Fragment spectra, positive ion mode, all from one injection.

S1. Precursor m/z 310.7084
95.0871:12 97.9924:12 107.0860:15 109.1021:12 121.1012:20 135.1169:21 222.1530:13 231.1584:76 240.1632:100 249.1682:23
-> Small ions: 107.0860 C8H11+. No confident formula. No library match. RT 7.5 min.

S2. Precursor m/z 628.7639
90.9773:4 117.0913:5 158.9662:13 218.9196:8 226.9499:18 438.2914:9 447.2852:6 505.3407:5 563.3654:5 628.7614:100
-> Reads as inorganic or metal-containing ion. Confidence 0.80. RT 11.0 min.

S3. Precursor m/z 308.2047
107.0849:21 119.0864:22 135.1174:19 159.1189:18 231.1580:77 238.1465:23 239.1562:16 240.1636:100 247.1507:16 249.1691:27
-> Small ions: 107.0849 C8H11+. No confident formula. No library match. RT 7.6 min.

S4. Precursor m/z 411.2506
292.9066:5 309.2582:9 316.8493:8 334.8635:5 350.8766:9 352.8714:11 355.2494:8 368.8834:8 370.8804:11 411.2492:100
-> Ion formula probably C24H36NaO4+. A better scan would help confirm this. RT 6.1 min.

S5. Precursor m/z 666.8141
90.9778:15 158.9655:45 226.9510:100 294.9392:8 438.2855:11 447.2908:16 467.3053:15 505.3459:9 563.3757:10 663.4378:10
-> Reads as inorganic or metal-containing ion. Confidence 0.80. RT 11.8 min.

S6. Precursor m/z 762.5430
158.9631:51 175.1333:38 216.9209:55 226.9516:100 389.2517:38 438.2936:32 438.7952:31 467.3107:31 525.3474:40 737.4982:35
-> No confident formula. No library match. RT 11.4 min.

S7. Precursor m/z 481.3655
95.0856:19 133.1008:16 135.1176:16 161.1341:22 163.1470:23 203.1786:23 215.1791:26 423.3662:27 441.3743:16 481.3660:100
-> Fragment formulas: 215.1791 C16H23+, 203.1786 C15H23+, 163.1470 C12H19+, 135.1176 C10H15+, 133.1008 C10H13+, 95.0856 C7H11+. Ion C30H50NaO3+, likely [M+Na]+ of C30H50O3; structure open. Confidence 0.86. RT 7.6 min.

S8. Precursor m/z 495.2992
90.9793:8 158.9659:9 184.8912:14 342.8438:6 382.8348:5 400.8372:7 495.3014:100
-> The ion is C29H45NaO3P+. Another ion of the same compound would help confirm this. RT 9.5 min.

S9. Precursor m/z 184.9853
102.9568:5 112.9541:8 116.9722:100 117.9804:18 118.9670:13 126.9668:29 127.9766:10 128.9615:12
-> Reads as inorganic or metal-containing ion. Confidence 0.80. RT 11.8 min.

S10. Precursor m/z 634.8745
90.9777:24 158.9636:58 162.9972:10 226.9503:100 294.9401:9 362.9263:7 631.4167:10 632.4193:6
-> Reads as inorganic or metal-containing ion. Confidence 0.80. RT 11.3 min.

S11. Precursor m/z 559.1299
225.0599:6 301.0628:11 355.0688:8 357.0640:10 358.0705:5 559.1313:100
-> Reads as siloxane background ion. A better scan would help confirm this. Confidence 0.93. RT 8.7 min.

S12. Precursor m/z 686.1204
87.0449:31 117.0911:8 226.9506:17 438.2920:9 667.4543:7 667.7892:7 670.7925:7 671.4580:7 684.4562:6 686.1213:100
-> Reads as inorganic or metal-containing ion. A better scan would help confirm this. Confidence 0.78. RT 11.8 min.

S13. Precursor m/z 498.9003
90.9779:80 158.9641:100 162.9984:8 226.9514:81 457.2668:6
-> Probably not a sample metabolite as such: salt cluster ion, C7H3O10F6Na6+. Confidence 0.96. RT 11.4 min.

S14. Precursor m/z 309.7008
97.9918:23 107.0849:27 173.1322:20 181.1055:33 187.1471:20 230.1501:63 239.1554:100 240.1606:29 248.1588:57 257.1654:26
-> Small ions: 107.0849 C8H11+. No confident formula. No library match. RT 7.7 min.

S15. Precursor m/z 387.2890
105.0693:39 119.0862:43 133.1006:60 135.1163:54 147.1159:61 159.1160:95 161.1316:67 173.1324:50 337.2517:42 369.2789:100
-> Mass differences fit H2O to 369.2789. Peaks explained: 369.2789 C25H37O2+, 161.1316 C12H17+, 159.1160 C12H15+. Likely COC(=O)CCC(C)C1CCC2C3C(O)C(O)C4CC(O)CCC4(C)C3CCC12C or a close isomer (C25H42O5, [M+H-2H2O]+). Confidence 0.83. RT 5.9 min.
Candidates, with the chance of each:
COC(=O)CCC(C)C1CCC2C3C(O)C(O)C4CC(O)CCC4(C)C3CCC12C as [M+H-2H2O]+, p=23%
COC(=O)CCC(C)C1CCC2C3C(O)CC4(O)CC(O)CCC4(C)C3CCC12C as [M+H-2H2O]+, p=8%
COC(=O)CCC(C)C1CCC2C3CC(=O)C4CC(O)CCC4(C)C3CCC12C as [M+H-H2O]+, p=4%
none of these, p=65%

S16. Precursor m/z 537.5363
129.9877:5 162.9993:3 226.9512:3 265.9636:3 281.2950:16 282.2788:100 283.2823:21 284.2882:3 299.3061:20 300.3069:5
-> Peaks explained: 299.3061 C18H39N2O+, 282.2788 C18H36NO+, 281.2950 C18H37N2+. Tentatively N-[2-(hexadecanoylamino)ethyl]hexadecanamide, CCCCCCCCCCCCCCCC(=O)NCCNC(=O)CCCCCCCCCCCCCCC or a related isomer (C34H68N2O2, [M+H]+). Confidence 0.67. RT 11.7 min.
Candidates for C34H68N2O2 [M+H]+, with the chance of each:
N-[2-(hexadecanoylamino)ethyl]hexadecanamide, CCCCCCCCCCCCCCCC(=O)NCCNC(=O)CCCCCCCCCCCCCCC, p=67%
none of these, p=33%

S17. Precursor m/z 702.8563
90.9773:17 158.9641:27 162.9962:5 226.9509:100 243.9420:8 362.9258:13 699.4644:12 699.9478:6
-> Probably not a sample metabolite as such: salt cluster ion, C7H14O21P2Na9+. A better scan would help confirm this. Confidence 0.80. RT 12.0 min.

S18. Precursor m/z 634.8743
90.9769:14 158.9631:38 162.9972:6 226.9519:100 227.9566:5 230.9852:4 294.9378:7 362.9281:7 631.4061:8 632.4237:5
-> Reads as inorganic or metal-containing ion. Confidence 0.80. RT 11.9 min.

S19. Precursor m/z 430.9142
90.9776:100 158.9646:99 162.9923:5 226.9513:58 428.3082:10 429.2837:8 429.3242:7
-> Probably not a sample metabolite as such: salt cluster ion, C6H6O12Na7+. Confidence 0.84. RT 11.7 min.

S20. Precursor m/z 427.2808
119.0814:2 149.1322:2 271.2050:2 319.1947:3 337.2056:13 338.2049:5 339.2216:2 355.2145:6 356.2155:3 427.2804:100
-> Ion formula probably C25H40NaO4+. Another ion of the same compound would help confirm this. RT 7.0 min.

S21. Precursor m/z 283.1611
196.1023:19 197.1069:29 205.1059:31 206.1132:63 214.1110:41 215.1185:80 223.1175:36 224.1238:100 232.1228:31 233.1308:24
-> No confident formula. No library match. RT 5.3 min.

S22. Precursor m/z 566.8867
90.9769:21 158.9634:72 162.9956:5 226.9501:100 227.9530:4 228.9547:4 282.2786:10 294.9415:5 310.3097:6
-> Reads as inorganic or metal-containing ion. Confidence 0.80. RT 11.6 min.

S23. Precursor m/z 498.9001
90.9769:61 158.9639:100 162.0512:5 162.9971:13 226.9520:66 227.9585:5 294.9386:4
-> Probably not a sample metabolite as such: salt cluster ion, C7H3O10F6Na6+. Confidence 0.96. RT 12.0 min.

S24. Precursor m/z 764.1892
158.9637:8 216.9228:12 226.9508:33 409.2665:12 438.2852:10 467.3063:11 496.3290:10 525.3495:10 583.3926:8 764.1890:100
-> No confident formula. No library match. RT 11.4 min.

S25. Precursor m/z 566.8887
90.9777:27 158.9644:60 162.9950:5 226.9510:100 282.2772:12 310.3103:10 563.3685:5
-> Reads as inorganic or metal-containing ion. Confidence 0.80. RT 11.1 min.

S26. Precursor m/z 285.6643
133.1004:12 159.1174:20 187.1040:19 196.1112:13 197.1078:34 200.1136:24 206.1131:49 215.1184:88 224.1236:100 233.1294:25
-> No confident formula. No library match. RT 5.3 min.

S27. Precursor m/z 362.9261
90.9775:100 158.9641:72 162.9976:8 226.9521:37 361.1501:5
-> Reads as inorganic or metal-containing ion. Confidence 0.80. RT 11.8 min.

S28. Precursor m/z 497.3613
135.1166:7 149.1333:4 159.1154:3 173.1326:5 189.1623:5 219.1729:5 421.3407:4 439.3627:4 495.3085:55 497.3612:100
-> Small ions: 173.1326 C13H17+, 135.1166 C10H15+. No confident formula. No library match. RT 6.7 min.

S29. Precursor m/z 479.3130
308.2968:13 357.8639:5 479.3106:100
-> The ion is C29H44NaO4+. Another ion of the same compound would help confirm this. RT 6.9 min.

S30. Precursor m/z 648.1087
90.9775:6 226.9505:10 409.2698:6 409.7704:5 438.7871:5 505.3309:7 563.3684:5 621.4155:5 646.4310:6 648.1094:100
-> Reads as inorganic or metal-containing ion. A better scan would help confirm this. Confidence 0.78. RT 11.3 min.

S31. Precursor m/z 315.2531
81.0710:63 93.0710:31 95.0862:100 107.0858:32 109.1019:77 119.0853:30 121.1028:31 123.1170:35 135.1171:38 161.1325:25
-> Assigned ions: 135.1171 C10H15+, 123.1170 C9H15+, 109.1019 C8H13+, 95.0862 C7H11+. Ion C18H35O4+, likely [M+H]+ of C18H34O4; structure open. Confidence 0.87. RT 5.9 min.
Candidates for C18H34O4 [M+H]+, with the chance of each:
18-hydroxy-(9,10)-epoxy-octadecanoate, O=C(O)CCCCCCCC1OC1CCCCCCCCO, p=11%
none of these, p=89%

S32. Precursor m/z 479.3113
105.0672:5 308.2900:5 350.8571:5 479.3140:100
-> Ion formula probably C29H44NaO4+. Another ion of the same compound would help confirm this. RT 6.9 min.

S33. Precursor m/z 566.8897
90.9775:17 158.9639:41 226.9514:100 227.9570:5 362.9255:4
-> Reads as inorganic or metal-containing ion. Confidence 0.80. RT 12.2 min.

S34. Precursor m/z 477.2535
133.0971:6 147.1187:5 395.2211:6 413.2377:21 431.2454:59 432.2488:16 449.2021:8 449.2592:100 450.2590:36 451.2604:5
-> Mass differences fit CO to 449.2592, CH2O2 + H2O to 413.2377. Small ions: 133.0971 C5H13N2O2+. No confident formula. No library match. RT 5.7 min.

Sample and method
Source: Mus musculus
Mass spectrometer: maXis
Preparation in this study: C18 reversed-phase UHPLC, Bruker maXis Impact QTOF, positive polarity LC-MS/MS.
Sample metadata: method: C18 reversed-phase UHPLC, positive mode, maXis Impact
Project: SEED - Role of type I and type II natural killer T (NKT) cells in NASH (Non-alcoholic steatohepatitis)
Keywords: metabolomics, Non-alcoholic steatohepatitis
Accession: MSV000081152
